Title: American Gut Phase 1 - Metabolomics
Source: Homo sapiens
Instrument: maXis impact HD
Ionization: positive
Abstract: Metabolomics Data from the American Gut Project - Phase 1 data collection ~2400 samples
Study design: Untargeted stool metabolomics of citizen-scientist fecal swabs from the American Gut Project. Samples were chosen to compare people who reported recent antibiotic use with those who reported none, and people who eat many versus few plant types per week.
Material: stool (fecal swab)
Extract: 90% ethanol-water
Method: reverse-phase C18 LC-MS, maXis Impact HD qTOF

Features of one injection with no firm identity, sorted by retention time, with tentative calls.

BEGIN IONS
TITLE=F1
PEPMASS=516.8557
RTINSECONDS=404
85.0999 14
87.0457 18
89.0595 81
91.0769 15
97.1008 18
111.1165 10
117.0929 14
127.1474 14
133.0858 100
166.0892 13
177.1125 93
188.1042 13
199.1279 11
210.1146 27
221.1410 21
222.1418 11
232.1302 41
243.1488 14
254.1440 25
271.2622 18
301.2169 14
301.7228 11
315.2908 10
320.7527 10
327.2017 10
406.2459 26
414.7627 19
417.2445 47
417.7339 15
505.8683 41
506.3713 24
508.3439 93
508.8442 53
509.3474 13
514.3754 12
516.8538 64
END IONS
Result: By mass alone: 127.1474 C9H19+, 111.1165 C8H15+, 97.1008 C7H13+, 89.0595 C4H9O2+.

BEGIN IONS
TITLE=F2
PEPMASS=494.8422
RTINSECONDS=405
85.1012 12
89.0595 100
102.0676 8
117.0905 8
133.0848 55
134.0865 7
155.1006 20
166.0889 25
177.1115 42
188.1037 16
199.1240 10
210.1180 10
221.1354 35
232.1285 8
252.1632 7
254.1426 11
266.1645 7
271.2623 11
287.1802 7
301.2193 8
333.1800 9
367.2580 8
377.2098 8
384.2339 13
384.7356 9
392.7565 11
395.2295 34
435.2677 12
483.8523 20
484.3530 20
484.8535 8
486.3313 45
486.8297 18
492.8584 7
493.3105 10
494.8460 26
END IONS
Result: By mass alone: 117.0905 C6H13O2+, 89.0595 C4H9O2+, 85.1012 C6H13+.

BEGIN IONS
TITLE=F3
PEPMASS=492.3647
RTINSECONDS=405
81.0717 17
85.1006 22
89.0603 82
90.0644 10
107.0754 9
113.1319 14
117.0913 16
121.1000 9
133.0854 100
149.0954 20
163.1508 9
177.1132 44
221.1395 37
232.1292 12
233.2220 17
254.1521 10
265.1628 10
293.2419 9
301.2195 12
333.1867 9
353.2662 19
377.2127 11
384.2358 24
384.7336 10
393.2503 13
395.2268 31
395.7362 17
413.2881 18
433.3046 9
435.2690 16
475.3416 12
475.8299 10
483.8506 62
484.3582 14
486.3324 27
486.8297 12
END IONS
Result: By mass alone: 117.0913 C6H13O2+, 113.1319 C8H17+, 85.1006 C6H13+.

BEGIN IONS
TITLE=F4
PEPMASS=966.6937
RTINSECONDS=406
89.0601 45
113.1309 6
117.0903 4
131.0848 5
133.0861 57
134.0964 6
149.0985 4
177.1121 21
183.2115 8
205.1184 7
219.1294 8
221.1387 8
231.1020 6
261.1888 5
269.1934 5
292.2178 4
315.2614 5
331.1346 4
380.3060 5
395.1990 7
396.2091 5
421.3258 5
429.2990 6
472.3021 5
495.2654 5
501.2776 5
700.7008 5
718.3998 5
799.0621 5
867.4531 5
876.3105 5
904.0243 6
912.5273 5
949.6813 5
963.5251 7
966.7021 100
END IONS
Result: By mass alone: 134.0964 C9H12N+, 131.0848 C10H11+, 89.0601 C4H9O2+.

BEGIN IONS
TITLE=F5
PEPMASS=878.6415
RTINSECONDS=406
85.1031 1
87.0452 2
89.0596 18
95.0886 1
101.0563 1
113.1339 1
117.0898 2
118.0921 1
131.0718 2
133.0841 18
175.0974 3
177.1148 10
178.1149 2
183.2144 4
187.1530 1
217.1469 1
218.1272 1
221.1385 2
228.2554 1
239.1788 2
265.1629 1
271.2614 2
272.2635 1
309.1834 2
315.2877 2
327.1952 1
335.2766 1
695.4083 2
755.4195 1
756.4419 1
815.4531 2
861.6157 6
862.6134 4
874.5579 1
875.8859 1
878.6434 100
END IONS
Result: Ion formula probably C43H92NO16+.
Peak formulas, by exact mass: 878.6434 = C43H92NO16+ (precursor) | 861.6157 = C43H89O16+ (loss of NH3) | 327.1952 = C21H27O3+ | 315.2877 = C19H39O3+ | 309.1834 = C21H25O2+ | 271.2614 = C17H35O2+ | 265.1629 = C12H25O6+ | 239.1788 = C18H23+ | 221.1385 = C10H21O5+ | 117.0898 = C6H13O2+ | 89.0596 = C4H9O2+

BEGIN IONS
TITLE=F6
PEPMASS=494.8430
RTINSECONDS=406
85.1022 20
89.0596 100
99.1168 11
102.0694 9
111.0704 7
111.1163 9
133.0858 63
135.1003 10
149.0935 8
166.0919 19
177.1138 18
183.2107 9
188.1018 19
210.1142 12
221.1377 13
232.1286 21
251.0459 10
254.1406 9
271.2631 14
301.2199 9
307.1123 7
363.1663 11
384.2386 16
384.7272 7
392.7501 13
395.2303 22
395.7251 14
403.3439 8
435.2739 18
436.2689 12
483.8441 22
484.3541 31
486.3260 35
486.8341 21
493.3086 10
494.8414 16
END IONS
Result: By mass alone: 111.1163 C8H15+, 99.1168 C7H15+, 89.0596 C4H9O2+.

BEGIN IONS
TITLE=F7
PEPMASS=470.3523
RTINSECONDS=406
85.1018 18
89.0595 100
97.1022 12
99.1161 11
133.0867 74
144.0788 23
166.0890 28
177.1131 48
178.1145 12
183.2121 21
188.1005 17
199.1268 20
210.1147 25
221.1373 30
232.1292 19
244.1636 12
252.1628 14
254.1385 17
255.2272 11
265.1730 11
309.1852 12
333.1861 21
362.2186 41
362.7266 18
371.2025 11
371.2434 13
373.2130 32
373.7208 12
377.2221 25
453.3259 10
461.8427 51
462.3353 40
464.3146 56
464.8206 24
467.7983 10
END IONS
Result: Mass differences fit NH3 to 453.3259. By mass alone: 99.1161 C7H15+, 89.0595 C4H9O2+.

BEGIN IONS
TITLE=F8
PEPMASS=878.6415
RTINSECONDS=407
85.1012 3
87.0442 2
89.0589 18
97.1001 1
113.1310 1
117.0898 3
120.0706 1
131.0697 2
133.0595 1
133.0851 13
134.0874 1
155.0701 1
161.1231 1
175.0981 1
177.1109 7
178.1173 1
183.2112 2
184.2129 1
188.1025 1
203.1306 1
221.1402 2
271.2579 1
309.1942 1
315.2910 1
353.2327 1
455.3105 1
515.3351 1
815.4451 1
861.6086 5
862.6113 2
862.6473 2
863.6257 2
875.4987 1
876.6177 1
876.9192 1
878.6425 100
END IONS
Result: Ion formula probably C43H92NO16+.
Chance of each structure for C43H88O16 [M+NH4]+: 0.36 CCCCCCCCCCCCCOCCOCCOCCOCCOCCOCCOCCOCCOCCOCCOCCOCCOCCOCCOCCO | 0.07 CC(C)CCCCCCCCCCOCCOCCOCCOCCOCCOCCOCCOCCOCCOCCOCCOCCOCCOCCOCCO | 0.57 other
Peak formulas, by exact mass: 878.6425 = C43H92NO16+ (precursor) | 861.6086 = C43H89O16+ (loss of NH3) | 353.2327 = C20H33O5+ | 221.1402 = C13H19NO2+• | 183.2112 = C13H27+ | 155.0701 = C8H11O3+ | 131.0697 = C6H11O3+ | 117.0898 = C6H13O2+ | 97.1001 = C7H13+ | 89.0589 = C4H9O2+ | 87.0442 = C4H7O2+ | 85.1012 = C6H13+

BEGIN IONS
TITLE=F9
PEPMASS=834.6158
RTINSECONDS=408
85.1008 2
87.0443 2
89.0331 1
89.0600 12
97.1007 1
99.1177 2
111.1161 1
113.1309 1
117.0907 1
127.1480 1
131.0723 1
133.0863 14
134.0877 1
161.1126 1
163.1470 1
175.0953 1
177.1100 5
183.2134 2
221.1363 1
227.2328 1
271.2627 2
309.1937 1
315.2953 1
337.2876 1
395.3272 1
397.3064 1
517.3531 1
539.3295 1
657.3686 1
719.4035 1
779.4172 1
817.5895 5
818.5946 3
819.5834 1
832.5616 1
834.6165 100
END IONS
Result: Tentatively CCCCCCCCCCCCCOCCOCCOCCOCCOCCOCCOCCOCCOCCOCCOCCOCCOCCOCCO or a related isomer (C41H84O15, [M+NH4]+).
Chance of each structure for C41H84O15 [M+NH4]+: 0.37 CCCCCCCCCCCCCOCCOCCOCCOCCOCCOCCOCCOCCOCCOCCOCCOCCOCCOCCO | 0.05 CC(C)CCCCCCCCCCOCCOCCOCCOCCOCCOCCOCCOCCOCCOCCOCCOCCOCCOCCO | 0.58 other
Peak formulas, by exact mass: 834.6165 = C41H88NO15+ (precursor) | 337.2876 = C25H37+ | 271.2627 = C17H35O2+ | 175.0953 = C8H15O4+ | 127.1480 = C9H19+ | 117.0907 = C6H13O2+ | 111.1161 = C8H15+ | 89.0600 = C4H9O2+ | 87.0443 = C4H7O2+ | 85.1008 = C6H13+

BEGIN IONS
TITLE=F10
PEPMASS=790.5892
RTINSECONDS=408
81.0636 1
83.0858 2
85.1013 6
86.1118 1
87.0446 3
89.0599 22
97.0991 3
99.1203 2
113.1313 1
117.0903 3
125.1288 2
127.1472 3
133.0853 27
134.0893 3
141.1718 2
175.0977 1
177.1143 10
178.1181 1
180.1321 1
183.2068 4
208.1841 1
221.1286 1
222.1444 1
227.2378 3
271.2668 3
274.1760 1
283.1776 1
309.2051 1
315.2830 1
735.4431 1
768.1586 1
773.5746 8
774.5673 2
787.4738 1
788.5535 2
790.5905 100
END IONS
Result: Ion formula probably C39H84NO14+. A better scan would help confirm this.
Peak formulas, by exact mass: 790.5905 = C39H84NO14+ (precursor) | 309.2051 = C18H29O4+ | 127.1472 = C9H19+ | 117.0903 = C6H13O2+ | 113.1313 = C8H17+ | 89.0599 = C4H9O2+ | 87.0446 = C4H7O2+ | 85.1013 = C6H13+ | 83.0858 = C6H11+

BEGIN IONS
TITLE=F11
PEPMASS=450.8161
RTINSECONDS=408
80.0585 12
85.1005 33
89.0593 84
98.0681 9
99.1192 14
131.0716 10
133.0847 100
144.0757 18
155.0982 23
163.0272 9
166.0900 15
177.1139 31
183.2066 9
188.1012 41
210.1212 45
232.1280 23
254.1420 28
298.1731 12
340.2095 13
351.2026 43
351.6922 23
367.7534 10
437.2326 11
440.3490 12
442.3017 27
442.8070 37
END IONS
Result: By mass alone: 144.0757 C5H10N3O2+, 89.0593 C4H9O2+, 85.1005 C6H13+.

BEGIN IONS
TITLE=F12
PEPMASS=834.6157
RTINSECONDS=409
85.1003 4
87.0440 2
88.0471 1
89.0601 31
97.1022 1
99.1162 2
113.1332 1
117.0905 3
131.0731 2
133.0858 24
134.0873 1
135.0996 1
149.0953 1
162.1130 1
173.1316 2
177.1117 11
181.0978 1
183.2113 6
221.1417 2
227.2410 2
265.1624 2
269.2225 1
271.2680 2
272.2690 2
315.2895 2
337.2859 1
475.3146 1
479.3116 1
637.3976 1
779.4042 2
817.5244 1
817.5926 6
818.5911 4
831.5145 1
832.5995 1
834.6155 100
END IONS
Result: Tentatively CCCCCCCCCCCCCOCCOCCOCCOCCOCCOCCOCCOCCOCCOCCOCCOCCOCCOCCO or a related isomer (C41H84O15, [M+NH4]+). Class: Organooxygen compounds.
Chance of each structure for C41H84O15 [M+NH4]+: 0.37 CCCCCCCCCCCCCOCCOCCOCCOCCOCCOCCOCCOCCOCCOCCOCCOCCOCCOCCO | 0.05 CC(C)CCCCCCCCCCOCCOCCOCCOCCOCCOCCOCCOCCOCCOCCOCCOCCOCCOCCO | 0.58 other
Peak formulas, by exact mass: 834.6155 = C41H88NO15+ (precursor) | 315.2895 = C19H39O3+ | 173.1316 = C13H17+ | 149.0953 = C10H13O+ | 117.0905 = C6H13O2+ | 99.1162 = C7H15+ | 89.0601 = C4H9O2+ | 87.0440 = C4H7O2+ | 85.1003 = C6H13+

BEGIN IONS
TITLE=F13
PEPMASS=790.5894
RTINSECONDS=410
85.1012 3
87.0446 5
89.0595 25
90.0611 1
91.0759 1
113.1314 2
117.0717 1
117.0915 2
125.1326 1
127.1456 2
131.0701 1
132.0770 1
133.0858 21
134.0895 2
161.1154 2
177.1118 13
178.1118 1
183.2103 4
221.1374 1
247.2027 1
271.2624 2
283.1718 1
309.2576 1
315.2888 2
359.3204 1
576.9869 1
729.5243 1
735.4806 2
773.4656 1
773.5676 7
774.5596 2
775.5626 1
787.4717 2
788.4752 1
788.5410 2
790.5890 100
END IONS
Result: Ion C39H84NO14+, likely [M+NH4]+ of C39H80O14; structure open. Class: Organooxygen compounds.
Chance of each structure for C39H80O14 [M+NH4]+: 0.37 CCCCCCCCCCCCCOCCOCCOCCOCCOCCOCCOCCOCCOCCOCCOCCOCCOCCO | 0.06 CC(C)CCCCCCCCCCOCCOCCOCCOCCOCCOCCOCCOCCOCCOCCOCCOCCOCCO | 0.57 other
Peak formulas, by exact mass: 790.5890 = C39H84NO14+ (precursor) | 315.2888 = C19H39O3+ | 271.2624 = C17H35O2+ | 221.1374 = C10H21O5+ | 183.2103 = C13H27+ | 125.1326 = C9H17+ | 117.0915 = C6H13O2+ | 113.1314 = C8H17+ | 89.0595 = C4H9O2+ | 87.0446 = C4H7O2+ | 85.1012 = C6H13+

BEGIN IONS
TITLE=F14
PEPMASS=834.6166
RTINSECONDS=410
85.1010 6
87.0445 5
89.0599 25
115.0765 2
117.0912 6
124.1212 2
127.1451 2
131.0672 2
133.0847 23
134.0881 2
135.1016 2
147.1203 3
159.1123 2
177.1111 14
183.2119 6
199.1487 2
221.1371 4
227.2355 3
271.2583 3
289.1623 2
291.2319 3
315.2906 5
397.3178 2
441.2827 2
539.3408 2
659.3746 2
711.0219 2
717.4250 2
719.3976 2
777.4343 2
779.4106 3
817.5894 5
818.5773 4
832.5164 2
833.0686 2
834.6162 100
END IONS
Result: Ion formula probably C41H88NO15+.
Chance of each structure for C41H84O15 [M+NH4]+: 0.32 CCCCCCCCCCCCCOCCOCCOCCOCCOCCOCCOCCOCCOCCOCCOCCOCCOCCOCCO | 0.05 CC(C)CCCCCCCCCCOCCOCCOCCOCCOCCOCCOCCOCCOCCOCCOCCOCCOCCOCCO | 0.63 other
Peak formulas, by exact mass: 834.6162 = C41H88NO15+ (precursor) | 817.5894 = C41H85O15+ (loss of NH3) | 441.2827 = C24H41O7+ | 315.2906 = C22H37N+• | 291.2319 = C19H31O2+ | 227.2355 = C15H31O+ | 221.1371 = C10H21O5+ | 135.1016 = C6H15O3+ | 117.0912 = C6H13O2+ | 89.0599 = C4H9O2+ | 87.0445 = C4H7O2+ | 85.1010 = C6H13+

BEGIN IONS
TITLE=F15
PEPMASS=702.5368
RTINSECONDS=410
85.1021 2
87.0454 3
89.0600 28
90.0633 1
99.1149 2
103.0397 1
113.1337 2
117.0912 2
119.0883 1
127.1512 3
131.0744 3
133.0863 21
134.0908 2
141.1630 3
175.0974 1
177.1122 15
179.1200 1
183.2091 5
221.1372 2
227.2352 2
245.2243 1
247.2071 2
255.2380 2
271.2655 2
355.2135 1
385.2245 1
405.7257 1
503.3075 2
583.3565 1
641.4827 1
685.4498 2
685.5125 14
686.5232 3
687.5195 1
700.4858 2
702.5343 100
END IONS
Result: Ion formula probably C35H76NO12+. A better scan would help confirm this.
Chance of each structure for C35H72O12 [M+NH4]+: 0.13 CCCCCCCCCCCCCOCCOCCOCCOCCOCCOCCOCCOCCOCCOCCOCCO | 0.87 other
Peak formulas, by exact mass: 702.5343 = C35H76NO12+ (precursor) | 641.4827 = C33H69O11+ (loss of C2H7NO) | 221.1372 = C10H21O5+ | 141.1630 = C10H21+ | 117.0912 = C6H13O2+ | 103.0397 = C4H7O3+ | 89.0600 = C4H9O2+

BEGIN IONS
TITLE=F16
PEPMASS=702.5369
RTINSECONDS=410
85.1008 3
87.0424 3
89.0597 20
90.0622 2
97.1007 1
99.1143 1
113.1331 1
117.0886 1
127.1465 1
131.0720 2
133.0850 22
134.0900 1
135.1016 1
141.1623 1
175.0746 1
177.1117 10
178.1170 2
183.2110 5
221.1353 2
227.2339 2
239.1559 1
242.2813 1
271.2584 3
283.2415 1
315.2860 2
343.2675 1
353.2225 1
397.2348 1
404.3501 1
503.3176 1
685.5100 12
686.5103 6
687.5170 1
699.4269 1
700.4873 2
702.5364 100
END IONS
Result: Tentatively CCCCCCCCCCCCCOCCOCCOCCOCCOCCOCCOCCOCCOCCOCCOCCO or a related isomer (C35H72O12, [M+NH4]+). Class: Organooxygen compounds.
Chance of each structure for C35H72O12 [M+NH4]+: 0.41 CCCCCCCCCCCCCOCCOCCOCCOCCOCCOCCOCCOCCOCCOCCOCCO | 0.07 CC(C)CCCCCCCCCCOCCOCCOCCOCCOCCOCCOCCOCCOCCOCCOCCO | 0.52 other
Peak formulas, by exact mass: 702.5364 = C35H76NO12+ (precursor) | 685.5100 = C35H73O12+ (loss of NH3) | 183.2110 = C13H27+ | 135.1016 = C6H15O3+ | 113.1331 = C8H17+ | 97.1007 = C7H13+ | 89.0597 = C4H9O2+ | 85.1008 = C6H13+
